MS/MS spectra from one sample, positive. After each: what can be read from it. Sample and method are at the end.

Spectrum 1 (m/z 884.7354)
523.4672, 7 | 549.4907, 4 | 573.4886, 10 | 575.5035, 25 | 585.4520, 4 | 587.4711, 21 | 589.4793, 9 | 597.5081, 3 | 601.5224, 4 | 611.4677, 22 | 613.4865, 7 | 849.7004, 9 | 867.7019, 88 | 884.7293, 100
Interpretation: Mass differences fit H2O + NH3 to 849.7004. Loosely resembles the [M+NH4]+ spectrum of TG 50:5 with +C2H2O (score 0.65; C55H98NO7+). It comes off at 9.0 min.

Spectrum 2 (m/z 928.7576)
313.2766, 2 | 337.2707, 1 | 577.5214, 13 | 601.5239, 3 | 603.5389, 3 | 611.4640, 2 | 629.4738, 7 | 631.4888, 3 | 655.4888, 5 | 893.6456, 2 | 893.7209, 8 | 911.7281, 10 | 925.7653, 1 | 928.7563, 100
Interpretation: The ion is C57H102NO8+. It comes off at 9.0 min.

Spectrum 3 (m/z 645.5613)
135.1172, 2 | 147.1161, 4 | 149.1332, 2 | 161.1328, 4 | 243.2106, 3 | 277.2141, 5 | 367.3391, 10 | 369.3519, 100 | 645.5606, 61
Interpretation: Tentatively the lipid CE 18:4 (C45H72O2, [M+H]+). (p = 0.60). It comes off at 9.1 min.
Peak formulas, by exact mass: 367.3391: C27H43+; 369.3519: C27H45+; 645.5606: C45H73O2+ (precursor)

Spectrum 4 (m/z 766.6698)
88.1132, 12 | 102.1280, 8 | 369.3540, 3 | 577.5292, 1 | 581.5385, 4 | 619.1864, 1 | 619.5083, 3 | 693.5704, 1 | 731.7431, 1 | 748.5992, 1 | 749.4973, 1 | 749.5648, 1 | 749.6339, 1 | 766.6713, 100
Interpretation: By mass alone: 102.1280 C6H16N+, 88.1132 C5H14N+. It comes off at 9.1 min.

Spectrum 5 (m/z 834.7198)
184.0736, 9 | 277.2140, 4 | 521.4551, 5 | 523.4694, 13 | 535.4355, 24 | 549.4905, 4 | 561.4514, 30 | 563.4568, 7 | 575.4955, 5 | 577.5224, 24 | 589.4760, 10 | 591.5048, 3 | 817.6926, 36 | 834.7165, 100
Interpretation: Ion formula probably C51H96NO7+. It comes off at 9.2 min.
Peak formulas, by exact mass: 184.0736: C9H12O4+•; 521.4551: C33H61O4+; 535.4355: C33H59O5+; 549.4905: C35H65O4+; 561.4514: C35H61O5+; 575.4955: C36H65NO4+•; 577.5224: C37H69O4+; 817.6926: C51H93O7+; 834.7165: C51H96NO7+ (precursor)

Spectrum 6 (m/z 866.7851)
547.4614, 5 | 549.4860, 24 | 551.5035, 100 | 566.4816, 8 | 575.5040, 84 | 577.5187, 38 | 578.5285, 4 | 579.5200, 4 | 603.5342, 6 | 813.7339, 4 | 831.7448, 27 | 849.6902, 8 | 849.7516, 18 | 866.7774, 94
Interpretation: Likely formula C53H100O7 ([M+NH4]+, ion C53H104NO7+). Likely class: Glycerolipids. (p = 0.93). It comes off at 9.4 min.
Peak formulas, by exact mass: 547.4614: C31H63O7+; 549.4860: C35H65O4+; 551.5035: C35H67O4+; 566.4816: C34H64NO5+; 577.5187: C37H69O4+; 813.7339: C53H97O5+; 831.7448: C53H99O6+; 849.7516: C53H101O7+; 866.7774: C53H104NO7+ (precursor)

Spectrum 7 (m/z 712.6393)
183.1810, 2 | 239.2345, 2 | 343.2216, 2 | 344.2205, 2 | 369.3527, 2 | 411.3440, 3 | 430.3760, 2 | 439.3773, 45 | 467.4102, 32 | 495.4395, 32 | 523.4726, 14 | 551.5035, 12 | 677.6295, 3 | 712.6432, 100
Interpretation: Ion formula probably C43H86NO6+. It comes off at 9.5 min.
Peak formulas, by exact mass: 369.3527: C27H45+; 439.3773: C27H51O4+; 467.4102: C29H55O4+; 495.4395: C31H59O4+; 523.4726: C33H63O4+; 551.5035: C35H67O4+; 712.6432: C43H86NO6+ (precursor)

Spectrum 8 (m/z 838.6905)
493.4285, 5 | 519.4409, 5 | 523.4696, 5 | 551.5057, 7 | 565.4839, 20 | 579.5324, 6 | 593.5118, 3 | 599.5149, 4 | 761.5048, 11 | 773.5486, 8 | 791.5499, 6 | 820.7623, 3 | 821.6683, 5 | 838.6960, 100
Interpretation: Ion formula probably C53H92NO6+. It comes off at 9.5 min.
Peak formulas, by exact mass: 493.4285: C31H57O4+; 519.4409: C33H59O4+; 551.5057: C35H67O4+; 565.4839: C35H65O5+; 593.5118: C37H69O5+; 821.6683: C53H89O6+; 838.6960: C53H92NO6+ (precursor)

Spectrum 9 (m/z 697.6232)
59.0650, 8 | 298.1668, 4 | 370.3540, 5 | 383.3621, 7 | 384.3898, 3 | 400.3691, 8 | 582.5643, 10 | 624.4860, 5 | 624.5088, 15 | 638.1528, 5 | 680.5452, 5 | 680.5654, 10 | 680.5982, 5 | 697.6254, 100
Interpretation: Ion formula probably C45H81N2O3+. This ion alone may not settle the call. It comes off at 9.5 min.

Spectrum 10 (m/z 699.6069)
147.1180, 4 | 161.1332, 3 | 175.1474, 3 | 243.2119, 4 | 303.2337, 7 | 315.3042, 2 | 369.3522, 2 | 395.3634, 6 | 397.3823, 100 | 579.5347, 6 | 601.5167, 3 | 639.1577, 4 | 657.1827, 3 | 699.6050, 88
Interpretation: Tentatively CCC=CCC=CCC=CCC=CCC=CCCCC(=O)OC1CCC2(C)C(=CCC3C2CCC2(C)C(C(C)CCC(CC)C(C)C)CCC32)C1 or a related isomer (C49H78O2, [M+H]+). Likely class: Steroids and steroid derivatives. (p = 0.53). It comes off at 9.5 min.
Candidates for C49H78O2 [M+H]+, with the chance of each: CCC=CCC=CCC=CCC=CCC=CCCCC(=O)OC1CCC2(C)C(=CCC3C2CCC2(C)C(C(C)CCC(CC)C(C)C)CCC32)C1: 0.53; something else: 0.47
Peak formulas, by exact mass: 303.2337: C20H31O2+; 397.3823: C29H49+; 699.6050: C49H79O2+ (precursor)

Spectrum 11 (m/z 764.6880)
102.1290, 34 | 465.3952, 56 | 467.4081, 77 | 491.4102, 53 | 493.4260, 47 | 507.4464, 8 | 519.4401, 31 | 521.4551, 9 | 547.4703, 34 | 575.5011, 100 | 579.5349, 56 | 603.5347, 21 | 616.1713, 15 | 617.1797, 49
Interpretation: By mass alone: 102.1290 C6H16N+. It comes off at 9.5 min.

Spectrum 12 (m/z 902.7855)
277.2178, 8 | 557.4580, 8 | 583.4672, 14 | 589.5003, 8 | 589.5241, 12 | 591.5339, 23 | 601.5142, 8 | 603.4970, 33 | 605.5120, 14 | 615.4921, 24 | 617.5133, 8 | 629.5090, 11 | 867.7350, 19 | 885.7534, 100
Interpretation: Ion formula probably C56H104NO7+. It comes off at 9.6 min.
Peak formulas, by exact mass: 277.2178: C18H29O2+; 557.4580: C36H61O4+; 589.5241: C38H69O4+; 591.5339: C38H71O4+; 603.4970: C38H67O5+; 605.5120: C38H69O5+; 617.5133: C39H69O5+; 885.7534: C56H101O7+

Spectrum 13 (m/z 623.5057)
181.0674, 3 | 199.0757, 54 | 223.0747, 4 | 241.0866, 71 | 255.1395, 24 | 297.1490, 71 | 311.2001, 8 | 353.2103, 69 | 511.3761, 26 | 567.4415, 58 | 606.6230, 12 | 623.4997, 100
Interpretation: Tentative formulas, best first: C41H67O4+ (79% of fragment height). It comes off at 9.6 min.

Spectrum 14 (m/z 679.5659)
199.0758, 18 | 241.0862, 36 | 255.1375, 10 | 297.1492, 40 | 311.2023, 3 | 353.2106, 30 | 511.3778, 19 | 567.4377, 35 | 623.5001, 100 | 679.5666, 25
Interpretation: Tentative formulas, best first: C38H80O7P+ (92% of fragment height). It comes off at 9.6 min.

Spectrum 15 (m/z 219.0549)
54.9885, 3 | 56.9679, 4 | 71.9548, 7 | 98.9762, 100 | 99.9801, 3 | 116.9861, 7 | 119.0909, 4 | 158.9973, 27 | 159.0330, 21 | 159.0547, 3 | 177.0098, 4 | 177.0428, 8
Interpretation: Likely metal adduct ion. (p = 0.60). It comes off at 9.7 min.

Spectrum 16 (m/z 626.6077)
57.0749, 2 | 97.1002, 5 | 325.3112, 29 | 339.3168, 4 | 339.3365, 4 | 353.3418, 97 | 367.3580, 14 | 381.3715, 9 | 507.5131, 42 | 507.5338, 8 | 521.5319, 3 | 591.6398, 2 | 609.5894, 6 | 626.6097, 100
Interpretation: Tentative formulas, best first: C39H80NO4+ (58% of fragment height). The first would be C39H76O4 as [M+NH4]+. Assuming C39H80NO4+: peaks explained: 507.5131 C34H67O2+, 381.3715 C25H49O2+, 367.3580 C24H47O2+, 353.3418 C23H45O2+, 325.3112 C21H41O2+. It comes off at 9.7 min.

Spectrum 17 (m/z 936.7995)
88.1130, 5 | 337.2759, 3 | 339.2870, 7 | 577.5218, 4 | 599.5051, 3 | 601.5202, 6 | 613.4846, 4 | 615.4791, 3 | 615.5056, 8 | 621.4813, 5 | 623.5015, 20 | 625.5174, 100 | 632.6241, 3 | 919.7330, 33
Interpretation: Likely formula C60H102O6 ([M+NH4]+, ion C60H106NO6+). (p = 0.80). It comes off at 9.8 min.
Peak formulas, by exact mass: 601.5202: C39H69O4+; 623.5015: C41H67O4+; 625.5174: C41H69O4+

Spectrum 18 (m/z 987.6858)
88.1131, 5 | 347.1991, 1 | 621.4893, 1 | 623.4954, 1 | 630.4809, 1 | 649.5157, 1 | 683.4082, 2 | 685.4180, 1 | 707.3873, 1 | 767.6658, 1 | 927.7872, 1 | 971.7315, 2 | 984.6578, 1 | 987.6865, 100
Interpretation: Ion formula probably C63H96KO6+. This ion alone may not settle the call. It comes off at 9.8 min.

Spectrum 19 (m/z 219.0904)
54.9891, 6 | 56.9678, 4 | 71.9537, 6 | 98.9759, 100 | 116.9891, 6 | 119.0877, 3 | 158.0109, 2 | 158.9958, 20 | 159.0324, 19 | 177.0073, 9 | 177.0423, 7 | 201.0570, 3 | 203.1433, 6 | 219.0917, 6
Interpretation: Likely metal adduct ion. (p = 0.71). It comes off at 10.0 min.

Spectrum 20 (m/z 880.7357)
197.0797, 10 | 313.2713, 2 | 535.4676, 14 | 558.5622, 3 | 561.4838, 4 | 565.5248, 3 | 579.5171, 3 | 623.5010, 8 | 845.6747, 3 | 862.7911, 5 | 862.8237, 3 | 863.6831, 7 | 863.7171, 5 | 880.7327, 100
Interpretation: Mass differences fit NH3 to 863.7171. It comes off at 10.0 min.

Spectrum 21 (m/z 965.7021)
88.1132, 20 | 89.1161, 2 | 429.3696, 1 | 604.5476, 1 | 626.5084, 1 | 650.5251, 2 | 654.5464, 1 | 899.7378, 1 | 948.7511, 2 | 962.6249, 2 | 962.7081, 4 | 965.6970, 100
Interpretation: Ion formula probably C61H98KO6+. This ion alone may not settle the call. It comes off at 10.0 min.

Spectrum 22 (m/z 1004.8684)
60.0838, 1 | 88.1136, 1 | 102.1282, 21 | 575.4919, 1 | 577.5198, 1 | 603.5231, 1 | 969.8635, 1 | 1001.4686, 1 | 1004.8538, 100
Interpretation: Ion formula probably C65H114NO6+. (p = 0.80). It comes off at 10.1 min.
Peak formulas, by exact mass: 577.5198: C37H69O4+

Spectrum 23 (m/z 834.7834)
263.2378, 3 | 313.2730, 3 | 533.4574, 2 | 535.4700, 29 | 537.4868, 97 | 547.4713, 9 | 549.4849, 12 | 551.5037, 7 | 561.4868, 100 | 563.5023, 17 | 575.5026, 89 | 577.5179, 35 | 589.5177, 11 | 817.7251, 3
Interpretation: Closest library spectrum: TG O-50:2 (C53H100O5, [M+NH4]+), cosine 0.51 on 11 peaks; too weak to name it. It comes off at 10.3 min.

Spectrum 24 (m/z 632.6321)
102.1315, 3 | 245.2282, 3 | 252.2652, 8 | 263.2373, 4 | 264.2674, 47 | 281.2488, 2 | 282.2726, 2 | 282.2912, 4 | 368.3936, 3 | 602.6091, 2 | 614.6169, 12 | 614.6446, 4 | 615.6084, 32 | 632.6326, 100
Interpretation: Ion formula probably C42H82NO2+. It comes off at 10.4 min.

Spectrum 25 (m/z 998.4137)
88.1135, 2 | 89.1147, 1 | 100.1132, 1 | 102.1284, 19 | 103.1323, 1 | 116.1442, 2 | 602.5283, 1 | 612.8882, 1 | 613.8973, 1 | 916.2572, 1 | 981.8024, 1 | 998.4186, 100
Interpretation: By mass alone: 116.1442 C7H18N+, 102.1284 C6H16N+, 100.1132 C6H14N+. It comes off at 10.5 min.

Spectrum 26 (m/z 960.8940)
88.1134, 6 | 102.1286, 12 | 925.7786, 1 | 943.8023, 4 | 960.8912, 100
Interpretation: Ion formula probably C61H118NO6+. Likely class: Glycerolipids. (p = 0.83). It comes off at 10.7 min.

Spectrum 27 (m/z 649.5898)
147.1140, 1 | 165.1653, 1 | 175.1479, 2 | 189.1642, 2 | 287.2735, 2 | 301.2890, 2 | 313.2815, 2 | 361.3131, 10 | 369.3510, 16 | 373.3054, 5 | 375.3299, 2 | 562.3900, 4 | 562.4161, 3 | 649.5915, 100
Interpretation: Tentatively the lipid CE 18:2 (C45H76O2, [M+H]+). (p = 0.65). It comes off at 10.8 min.
Peak formulas, by exact mass: 165.1653: C12H21+; 175.1479: C13H19+; 189.1642: C14H21+; 287.2735: C21H35+; 301.2890: C22H37+; 361.3131: C24H41O2+; 369.3510: C27H45+; 649.5915: C45H77O2+ (precursor)

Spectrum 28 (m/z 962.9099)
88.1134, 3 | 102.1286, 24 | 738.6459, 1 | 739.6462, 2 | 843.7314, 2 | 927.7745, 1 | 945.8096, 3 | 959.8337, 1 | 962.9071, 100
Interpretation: Ion formula probably C61H120NO6+. This scan alone may not settle the call. (p = 0.71). It comes off at 10.9 min.

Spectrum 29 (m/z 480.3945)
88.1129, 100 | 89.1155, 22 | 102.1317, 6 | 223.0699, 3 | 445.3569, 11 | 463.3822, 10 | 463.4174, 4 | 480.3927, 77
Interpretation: By mass alone: 88.1129 C5H14N+. Tentative formulas, best first: C31H50N3O+ (45% of fragment height). It comes off at 11.2 min.

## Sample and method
Organism: Rattus norvegicus
This injection: material: plasma; genotype: low capacity runner; time: 52 weeks of diet; treatment: caloric restriction 40%; method: reversed phase LC-QTOF; feeding state: Fed
Title: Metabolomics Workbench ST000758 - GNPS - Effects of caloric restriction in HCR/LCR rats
Keywords: Metabolomics Workbench, ST000758, MS analysis
